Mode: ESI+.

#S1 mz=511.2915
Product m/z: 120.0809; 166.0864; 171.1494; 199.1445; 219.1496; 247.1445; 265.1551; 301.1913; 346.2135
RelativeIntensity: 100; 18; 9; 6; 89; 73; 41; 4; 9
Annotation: Tentatively Bilaid A, CC(C)C(NC(=O)C(N)Cc1ccccc1)C(=O)NC(C(=O)NC(Cc1ccccc1)C(=O)O)C(C)C or a related isomer (C28H38N4O5, [M+H]+). Observed at 447 s.
Peaks: 120.0809: C8H10N+; 166.0864: C9H12NO2+; 171.1494: C9H19N2O+; 199.1445: C10H19N2O2+; 219.1496: C13H19N2O+; 247.1445: C14H19N2O2+; 265.1551: C14H21N2O3+; 346.2135: C19H28N3O3+
Ranked candidates for C28H38N4O5 [M+H]+: Bilaid A, CC(C)C(NC(=O)C(N)Cc1ccccc1)C(=O)NC(C(=O)NC(Cc1ccccc1)C(=O)O)C(C)C (70%); none of these (30%)

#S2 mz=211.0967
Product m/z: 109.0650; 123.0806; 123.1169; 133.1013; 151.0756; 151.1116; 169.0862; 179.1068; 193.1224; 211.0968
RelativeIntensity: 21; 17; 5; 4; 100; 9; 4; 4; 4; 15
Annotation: Ion C11H15O4+, likely [M+H]+ of C11H14O4; structure open. Observed at 450 s.
Peaks: 109.0650: C7H9O+; 123.1169: C9H15+ loss of C2O4; 151.0756: C9H11O2+ loss of C2H4O2; 211.0968: C11H15O4+ precursor

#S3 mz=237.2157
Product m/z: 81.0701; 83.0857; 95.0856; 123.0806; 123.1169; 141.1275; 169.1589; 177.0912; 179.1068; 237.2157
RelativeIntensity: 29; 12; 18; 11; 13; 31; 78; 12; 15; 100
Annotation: Formula: undetermined. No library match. Observed at 456 s.

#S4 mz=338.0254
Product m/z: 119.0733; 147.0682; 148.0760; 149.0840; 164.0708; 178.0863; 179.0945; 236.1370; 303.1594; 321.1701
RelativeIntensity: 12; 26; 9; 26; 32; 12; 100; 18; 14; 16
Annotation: Tentative formulas, best first: C15H13ClNO4S+ (70% of fragment height). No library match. Observed at 473 s.

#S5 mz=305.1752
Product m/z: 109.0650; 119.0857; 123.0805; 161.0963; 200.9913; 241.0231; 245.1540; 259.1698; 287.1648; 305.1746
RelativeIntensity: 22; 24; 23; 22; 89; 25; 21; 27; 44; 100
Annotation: Ion formula C18H25O4+; adduct and structure open. Observed at 478 s.
Peaks: 109.0650: C7H9O+; 119.0857: C9H11+; 161.0963: C11H13O+; 245.1540: C16H21O2+ loss of C2H4O2; 259.1698: C17H23O2+ loss of CH2O2; 287.1648: C18H23O3+ loss of H2O; 305.1746: C18H25O4+ precursor
Ranked candidates for C18H24O4 [M+H]+: C=C1CCC(C2CC(=O)OC2=O)C(=O)CCC2C1CC2(C)C (5%); CC1=CC2C3C(C(C)=C(C)C(=O)C3(C)O)C1(C)C(=O)C2(C)O (4%); CC1=CC2(C)C(C3C(C)=CC2(C)C(=O)C3(C)O)C(C)(O)C1=O (3%); none of these (88%)

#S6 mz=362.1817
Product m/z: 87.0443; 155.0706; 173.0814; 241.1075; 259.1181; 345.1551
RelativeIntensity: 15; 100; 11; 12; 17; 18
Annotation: Tentatively CC1CC(=O)OC(C)CC(=O)OC(C)CC(=O)OC(C)CC(=O)O1 (C16H24O8, [M+NH4]+). Observed at 486 s.
Peaks: 87.0443: C4H7O2+; 155.0706: C8H11O3+; 173.0814: C8H13O4+; 241.1075: C12H17O5+; 259.1181: C12H19O6+; 345.1551: C16H25O8+ loss of NH3
Ranked candidates for C16H24O8 [M+NH4]+: CC1CC(=O)OC(C)CC(=O)OC(C)CC(=O)OC(C)CC(=O)O1 (60%); none of these (40%)

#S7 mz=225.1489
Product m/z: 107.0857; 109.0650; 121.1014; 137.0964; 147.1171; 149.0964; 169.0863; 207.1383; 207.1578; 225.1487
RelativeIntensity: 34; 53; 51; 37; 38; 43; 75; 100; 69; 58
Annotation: Ion C13H21O3+, likely [M+H]+ of C13H20O3; structure open. Observed at 491 s.
Peaks: 107.0857: C8H11+; 109.0650: C7H9O+; 137.0964: C9H13O+ loss of C4H8O2; 147.1171: C11H15+ loss of C2H6O3; 149.0964: C10H13O+ loss of C3H8O2; 169.0863: C9H13O3+ loss of C4H8; 207.1383: C13H19O2+ loss of H2O; 225.1487: C13H21O3+ precursor

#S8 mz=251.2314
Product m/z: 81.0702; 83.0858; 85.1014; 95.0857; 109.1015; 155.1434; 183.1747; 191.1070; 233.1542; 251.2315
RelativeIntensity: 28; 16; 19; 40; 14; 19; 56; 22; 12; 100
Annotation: Formula: undetermined. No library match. Observed at 510 s.

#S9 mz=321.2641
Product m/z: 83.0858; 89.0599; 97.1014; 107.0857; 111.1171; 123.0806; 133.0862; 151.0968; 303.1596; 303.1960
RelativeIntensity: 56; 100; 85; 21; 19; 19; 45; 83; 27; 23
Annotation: Tentatively 2-[2-[2-(2-nonoxyethoxy)ethoxy]ethoxy]ethanol, CCCCCCCCCOCCOCCOCCOCCO or a related isomer (C17H36O5, [M+H]+). Observed at 514 s.
Peaks: 83.0858: C6H11+; 97.1014: C7H13+; 107.0857: C8H11+; 111.1171: C8H15+; 151.0968: C6H15O4+

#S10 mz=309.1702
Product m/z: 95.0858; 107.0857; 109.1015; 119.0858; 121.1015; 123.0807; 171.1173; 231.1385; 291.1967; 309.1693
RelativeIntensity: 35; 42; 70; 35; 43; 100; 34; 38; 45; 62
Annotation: Ion formula C17H25O5+; adduct and structure open. A better scan would help confirm this. Observed at 516 s.
Peaks: 95.0858: C7H11+; 107.0857: C8H11+; 109.1015: C8H13+; 119.0858: C9H11+; 171.1173: C13H15+; 231.1385: C15H19O2+ loss of C2H6O3; 309.1693: C17H25O5+ precursor

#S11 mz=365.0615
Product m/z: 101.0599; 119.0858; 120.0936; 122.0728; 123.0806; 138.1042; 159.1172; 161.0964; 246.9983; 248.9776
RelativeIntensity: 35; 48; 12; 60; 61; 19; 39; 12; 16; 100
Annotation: Fragments with one fitting formula: 159.1172 C12H15+, 119.0858 C9H11+, 101.0599 C5H9O2+. Tentative formulas, best first: C15H18BrN4O2+ (92% of fragment height); C19H18KO3S+ (97% of fragment height). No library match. Observed at 528 s.

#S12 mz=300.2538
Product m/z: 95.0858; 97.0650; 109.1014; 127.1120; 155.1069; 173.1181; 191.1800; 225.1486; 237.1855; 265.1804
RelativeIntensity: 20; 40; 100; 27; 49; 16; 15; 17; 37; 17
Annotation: Ion C17H34NO3+, likely [M+NH4]+ of C17H30O3; structure open. Observed at 555 s.
Peaks: 95.0858: C7H11+; 97.0650: C6H9O+; 109.1014: C8H13+; 127.1120: C8H15O+; 155.1069: C9H15O2+; 173.1181: C9H17O3+; 191.1800: C14H23+; 237.1855: C15H25O2+ loss of C2H9NO

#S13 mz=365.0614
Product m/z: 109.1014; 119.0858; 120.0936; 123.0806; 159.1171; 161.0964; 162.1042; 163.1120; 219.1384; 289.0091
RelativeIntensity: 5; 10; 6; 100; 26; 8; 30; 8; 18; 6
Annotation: Tentative formulas, best first: C15H18BrN4O2+ (93% of fragment height). If right, neutral C15H17BrN4O2, [M+H]+. Assuming C15H18BrN4O2+: assigned ions: 289.0091 C12H10BrN4+, 163.1120 C11H15O+, 161.0964 C11H13O+, 159.1171 C12H15+, 119.0858 C9H11+, 109.1014 C8H13+. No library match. Observed at 557 s.

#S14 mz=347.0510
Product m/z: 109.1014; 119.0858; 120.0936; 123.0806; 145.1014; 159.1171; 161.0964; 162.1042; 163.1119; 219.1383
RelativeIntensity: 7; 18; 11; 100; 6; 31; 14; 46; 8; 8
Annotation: Fragments with one fitting formula: 163.1119 C11H15O+, 145.1014 C11H13+, 119.0858 C9H11+, 109.1014 C8H13+. Tentative formulas, best first: C18H16ClO3S+ (89% of fragment height); C15H16BrN4O+ (85% of fragment height). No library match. Observed at 559 s.

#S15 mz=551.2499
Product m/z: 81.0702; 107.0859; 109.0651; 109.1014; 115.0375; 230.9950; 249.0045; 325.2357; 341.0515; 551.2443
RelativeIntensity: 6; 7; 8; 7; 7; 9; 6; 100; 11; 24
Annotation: A weak lead: SQMG 14:0, C23H44O11S, [M+Na]+. Observed at 570 s.
Peaks: 81.0702: C6H9+; 107.0859: C8H11+; 109.0651: C7H9O+; 109.1014: C8H13+; 115.0375: C3H8NaO3+; 249.0045: C6H10NaO7S+; 325.2357: C17H34NaO4+; 341.0515: C9H18NaO10S+; 551.2443: C23H44NaO11S+ precursor

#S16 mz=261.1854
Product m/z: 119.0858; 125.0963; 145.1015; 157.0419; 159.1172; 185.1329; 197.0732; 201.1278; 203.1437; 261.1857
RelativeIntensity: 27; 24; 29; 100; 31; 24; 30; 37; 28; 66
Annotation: Ion formula C17H25O2+; adduct and structure open. Observed at 573 s.
Peaks: 119.0858: C9H11+; 125.0963: C8H13O+; 145.1015: C11H13+; 159.1172: C12H15+; 185.1329: C14H17+ loss of C3H8O2; 201.1278: C14H17O+ loss of C3H8O; 203.1437: C14H19O+ loss of C3H6O; 261.1857: C17H25O2+ precursor

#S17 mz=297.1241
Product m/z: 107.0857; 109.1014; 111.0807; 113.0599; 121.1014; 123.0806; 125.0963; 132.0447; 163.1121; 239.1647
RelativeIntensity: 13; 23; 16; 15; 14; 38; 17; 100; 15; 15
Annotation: Ion C17H17N2O3+, likely [M+H]+ of C17H16N2O3; structure open. A better scan would help confirm this. Observed at 573 s.
Peaks: 107.0857: C8H11+; 111.0807: C7H11O+; 113.0599: C6H9O2+; 132.0447: C8H6NO+

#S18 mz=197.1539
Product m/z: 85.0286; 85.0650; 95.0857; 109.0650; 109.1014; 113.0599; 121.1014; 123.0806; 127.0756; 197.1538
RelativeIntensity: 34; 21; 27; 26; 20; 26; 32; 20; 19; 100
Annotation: Ion formula C12H21O2+; adduct and structure open. A better scan would help confirm this. Observed at 584 s.
Peaks: 85.0286: C4H5O2+; 85.0650: C5H9O+; 95.0857: C7H11+; 109.0650: C7H9O+ loss of C5H12O; 109.1014: C8H13+ loss of C4H8O2; 113.0599: C6H9O2+ loss of C6H12; 127.0756: C7H11O2+ loss of C5H10; 197.1538: C12H21O2+ precursor

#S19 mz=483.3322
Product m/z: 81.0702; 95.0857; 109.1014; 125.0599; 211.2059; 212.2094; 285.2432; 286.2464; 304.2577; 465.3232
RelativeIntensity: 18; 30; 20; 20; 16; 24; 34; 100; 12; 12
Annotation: Ion formula C27H47O7+; adduct and structure open. A better scan would help confirm this. Observed at 603 s.
Peaks: 81.0702: C6H9+; 95.0857: C7H11+; 109.1014: C8H13+; 125.0599: C7H9O2+; 211.2059: C14H27O+; 285.2432: C17H33O3+; 465.3232: C27H45O6+ loss of H2O

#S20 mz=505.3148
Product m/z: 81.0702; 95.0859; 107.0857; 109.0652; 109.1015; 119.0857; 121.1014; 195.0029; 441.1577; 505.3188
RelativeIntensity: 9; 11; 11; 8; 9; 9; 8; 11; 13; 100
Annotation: Fragments with one fitting formula: 119.0857 C9H11+, 109.1015 C8H13+, 109.0652 C7H9O+, 107.0857 C8H11+, 95.0859 C7H11+, 81.0702 C6H9+. Formula: undetermined. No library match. Observed at 612 s.

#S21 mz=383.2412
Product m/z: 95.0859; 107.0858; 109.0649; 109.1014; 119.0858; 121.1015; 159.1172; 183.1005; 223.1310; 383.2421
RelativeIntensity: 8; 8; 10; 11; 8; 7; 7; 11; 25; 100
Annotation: Ion C19H36NaO6+, likely [M+Na]+ of C19H36O6; structure open. A better scan would help confirm this. Observed at 613 s.
Peaks: 95.0859: C7H11+; 107.0858: C8H11+; 109.0649: C7H9O+; 109.1014: C8H13+; 119.0858: C9H11+; 159.1172: C12H15+; 183.1005: C8H16NaO3+; 223.1310: C11H20NaO3+; 383.2421: C19H36NaO6+ precursor

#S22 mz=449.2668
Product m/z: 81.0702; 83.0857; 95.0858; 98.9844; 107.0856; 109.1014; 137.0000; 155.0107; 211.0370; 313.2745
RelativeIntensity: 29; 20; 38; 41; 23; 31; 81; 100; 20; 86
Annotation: Ion formula probably C22H42O7P+. Another ion of the same compound would help confirm this. Observed at 627 s.
Peaks: 81.0702: C6H9+; 83.0857: C6H11+; 95.0858: C7H11+; 98.9844: H4O4P+; 107.0856: C8H11+; 109.1014: C8H13+; 137.0000: C3H6O4P+; 155.0107: C3H8O5P+; 211.0370: C6H12O6P+; 313.2745: C19H37O3+

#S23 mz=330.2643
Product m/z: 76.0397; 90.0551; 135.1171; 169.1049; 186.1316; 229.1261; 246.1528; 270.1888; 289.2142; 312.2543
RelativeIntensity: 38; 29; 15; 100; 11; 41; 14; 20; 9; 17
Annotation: Ion formula probably C18H36NO4+. Much of the strong signal is not assigned to this ion. Observed at 628 s.

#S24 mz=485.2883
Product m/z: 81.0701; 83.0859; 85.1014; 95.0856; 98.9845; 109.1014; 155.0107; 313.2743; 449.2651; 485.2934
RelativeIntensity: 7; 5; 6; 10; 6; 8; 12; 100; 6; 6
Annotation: A weak lead: LPG 16:0, C22H45O9P, [M+H]+. Observed at 631 s.
Peaks: 81.0701: C6H9+; 83.0859: C6H11+; 85.1014: C6H13+; 95.0856: C7H11+; 98.9845: H4O4P+; 109.1014: C8H13+; 155.0107: C3H8O5P+; 313.2743: C19H37O3+; 485.2934: C22H46O9P+ precursor

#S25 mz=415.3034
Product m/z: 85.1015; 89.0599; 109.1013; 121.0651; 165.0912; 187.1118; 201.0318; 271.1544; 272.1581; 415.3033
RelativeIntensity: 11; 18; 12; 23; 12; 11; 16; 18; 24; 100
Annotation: Ion formula C21H44NaO6+; adduct and structure open. Class: Organooxygen compounds. Another ion of the same compound would help confirm this. Observed at 641 s.
Peaks: 85.1015: C6H13+; 109.1013: C8H13+; 121.0651: C8H9O+; 165.0912: C10H13O2+; 415.3033: C21H44NaO6+ precursor

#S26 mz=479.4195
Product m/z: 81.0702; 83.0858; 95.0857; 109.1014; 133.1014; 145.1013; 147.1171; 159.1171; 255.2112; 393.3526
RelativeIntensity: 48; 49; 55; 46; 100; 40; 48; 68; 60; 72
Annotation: Fragments with one fitting formula: 159.1171 C12H15+, 147.1171 C11H15+, 145.1013 C11H13+, 133.1014 C10H13+, 109.1014 C8H13+, 95.0857 C7H11+, 83.0858 C6H11+, 81.0702 C6H9+. Formula: undetermined. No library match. Observed at 647 s.

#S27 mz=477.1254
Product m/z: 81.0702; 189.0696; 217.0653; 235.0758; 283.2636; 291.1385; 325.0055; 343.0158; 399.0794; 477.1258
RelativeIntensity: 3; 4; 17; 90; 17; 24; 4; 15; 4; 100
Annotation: Tentative formulas, best first: C23H26ClN2O5S+ (92% of fragment height). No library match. Observed at 687 s.

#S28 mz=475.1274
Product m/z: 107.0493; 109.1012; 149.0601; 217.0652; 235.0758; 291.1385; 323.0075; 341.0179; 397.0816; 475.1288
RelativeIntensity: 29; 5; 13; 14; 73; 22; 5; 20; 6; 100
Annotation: Fragments with one fitting formula: 109.1012 C8H13+, 107.0493 C7H7O+. Tentative formulas, best first: C23H24ClN2O7+ (100% of fragment height). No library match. Observed at 688 s.

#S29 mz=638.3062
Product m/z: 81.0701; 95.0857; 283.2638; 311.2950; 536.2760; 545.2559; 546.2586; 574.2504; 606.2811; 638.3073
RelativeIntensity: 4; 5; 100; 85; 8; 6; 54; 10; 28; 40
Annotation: Ion formula C37H41N4O6+; adduct and structure open. What was isolated is the M+1 isotope of that ion. Observed at 710 s.

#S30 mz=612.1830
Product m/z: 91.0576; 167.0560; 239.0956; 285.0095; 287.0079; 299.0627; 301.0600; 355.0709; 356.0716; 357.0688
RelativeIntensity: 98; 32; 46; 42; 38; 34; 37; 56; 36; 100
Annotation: Formula: undetermined. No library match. Observed at 728 s.

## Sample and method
Source given for the study: environmental samples
MS platform: Q Exactive
Study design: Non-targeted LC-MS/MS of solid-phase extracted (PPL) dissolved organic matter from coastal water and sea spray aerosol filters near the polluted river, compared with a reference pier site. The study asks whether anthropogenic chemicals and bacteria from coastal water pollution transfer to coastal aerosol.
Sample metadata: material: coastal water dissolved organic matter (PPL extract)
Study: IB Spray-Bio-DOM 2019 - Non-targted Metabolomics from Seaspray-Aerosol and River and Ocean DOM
